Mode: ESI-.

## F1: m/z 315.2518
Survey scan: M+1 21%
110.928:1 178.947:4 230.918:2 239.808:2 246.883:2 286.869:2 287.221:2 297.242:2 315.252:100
Tentative composition C18H35O4-. A better scan would help confirm this. Observed at 1338 s. Collision energy 25.

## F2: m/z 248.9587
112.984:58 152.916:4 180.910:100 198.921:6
Reads as inorganic or metal-containing ion. The spectrum may be mixed. Observed at 1338 s. Collision energy 25.

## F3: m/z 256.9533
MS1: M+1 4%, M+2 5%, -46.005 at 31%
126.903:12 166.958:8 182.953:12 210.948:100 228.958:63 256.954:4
Reads as inorganic or metal-containing ion. Observed at 1337 s. Collision energy 25.

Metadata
Organism or sample type: Mus musculus
MS platform: Thermo Q Exactive Plus Orbitrap
Sample: time: 16 weeks; treatment: high-fat diet; material: liver; method: negative mode, reversed phase C18; genotype: LBP overexpression knock-in (LBP KI/KI); chromatography: Reversed phase; ACQUITY UPLC CSH C18 (100 x 2.1mm,1.7um)
Data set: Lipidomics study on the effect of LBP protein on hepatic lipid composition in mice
